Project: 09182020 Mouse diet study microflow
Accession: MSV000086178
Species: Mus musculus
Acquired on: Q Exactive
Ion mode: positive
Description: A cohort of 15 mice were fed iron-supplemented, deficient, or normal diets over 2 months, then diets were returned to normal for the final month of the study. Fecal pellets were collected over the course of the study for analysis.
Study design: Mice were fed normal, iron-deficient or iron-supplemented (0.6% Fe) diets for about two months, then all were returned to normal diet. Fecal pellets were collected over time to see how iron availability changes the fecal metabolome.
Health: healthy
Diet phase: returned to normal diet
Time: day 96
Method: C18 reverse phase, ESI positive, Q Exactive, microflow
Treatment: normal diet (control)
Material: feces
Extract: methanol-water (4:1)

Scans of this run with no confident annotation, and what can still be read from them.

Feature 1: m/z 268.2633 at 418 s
above 50% of base peak: 268.263 [precursor]
10-50%: 81.071 [C6H9+],83.086 [C6H11+],95.086 [C7H11+],97.102 [C7H13+],107.086 [C8H11+],121.102 [C9H13+],149.133,233.227 [C17H29+ (H2O + NH3 lost)],251.237 [C17H31O+ (NH3 lost)]
Best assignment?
A weak lead: FA 17:1 amide, C17H33NO, [M+H]+. Confidence 0.52.

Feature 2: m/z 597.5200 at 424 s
above 50% of base peak: 115.087 [C5H11N2O+]
10-50%: 337.285 [C20H37N2O2+],355.295 [C20H39N2O3+],597.521 [precursor]
below 10%: 116.071 [C5H10NO2+],319.274 [C20H35N2O+],338.269 [C20H36NO3+],351.301 [C21H39N2O2+],369.312 [C21H41N2O3+],579.510 [C35H67N2O4+ (H2O lost)]
What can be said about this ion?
Ion C35H69N2O5+, likely [M+H]+ of C35H68N2O5; structure open. Likely class: Carboxylic acids and derivatives. Confidence 0.98.
Possible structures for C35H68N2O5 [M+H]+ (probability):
  CCCCCCCCCCCCC(CC(=O)NC(CCCN)C(=O)O)OC(=O)CCCCCCCCCCCC(C)C (in silico): 0.10
  CC(C)CCCCCCCCCCCC(=O)OC(CCCCCCCCCC(C)C)CC(=O)NC(CCCN)C(=O)O (in silico): 0.05
  CCCCCCCCCCCCCCC(=O)OC(CCCCCCC)CCCCCCC(=O)NC(CCCN)C(=O)O: 0.03
  5-amino-2-(9-undecanoyloxynonadecanoylamino)pentanoic acid, CCCCCCCCCCC(=O)OC(CCCCCCCCCC)CCCCCCCC(=O)NC(CCCN)C(=O)O: 0.03
  something else: 0.79

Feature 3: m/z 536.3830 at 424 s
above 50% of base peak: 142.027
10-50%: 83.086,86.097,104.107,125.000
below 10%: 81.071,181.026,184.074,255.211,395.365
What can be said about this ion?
Low-mass fragments fit 104.107 C5H14NO+, 86.097 C5H12N+, 83.086 C6H11+, 81.071 C6H9+. Often a marker: 104.107 (choline); isomers are possible.

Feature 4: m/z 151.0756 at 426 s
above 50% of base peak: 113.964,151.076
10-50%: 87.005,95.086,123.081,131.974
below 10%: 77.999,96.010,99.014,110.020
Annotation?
Precursor loses CO to 123.081. Low-mass fragments fit 123.081 C8H11O+, 95.086 C7H11+.

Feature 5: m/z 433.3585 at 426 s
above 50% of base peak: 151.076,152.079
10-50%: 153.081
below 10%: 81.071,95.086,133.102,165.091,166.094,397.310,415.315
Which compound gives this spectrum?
Ion formula probably C28H47O3+. What was isolated is the M+2 isotope of that ion.

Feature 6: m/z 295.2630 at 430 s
above 50% of base peak: 81.071 [C6H9+],83.086 [C6H11+],95.086 [C7H11+],97.102 [C7H13+],109.102 [C8H13+],245.226 [C18H29+ (CH6O2 lost)],263.237 [C18H31O+ (CH4O lost)]
10-50%: 121.101 [C9H13+],133.101 [C10H13+],147.117 [C11H15+]
Identity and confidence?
Ion C19H35O2+, likely [M+H]+ of C19H34O2; structure open. Likely class: Fatty Acyls. Confidence 0.83.

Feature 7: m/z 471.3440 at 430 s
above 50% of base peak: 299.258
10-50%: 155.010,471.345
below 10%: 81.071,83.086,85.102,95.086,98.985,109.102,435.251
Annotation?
Low-mass fragments fit 95.086 C7H11+. Ranked ion formulas (unconfirmed): C28H48NaO4+ (89% of fragment height).

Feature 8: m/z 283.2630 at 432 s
above 50% of base peak: 81.071 [C6H9+],95.086 [C7H11+],121.101 [C9H13+],135.117 [C10H15+],233.226 [C17H29+ (CH6O2 lost)],251.237 [C17H31O+ (CH4O lost)]
10-50%: 83.086 [C6H11+],97.102 [C7H13+],149.133 [C11H17+],163.148
Which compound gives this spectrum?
Composition C18H35O2+; not identified further. Likely class: Fatty Acyls. Confidence 1.00.
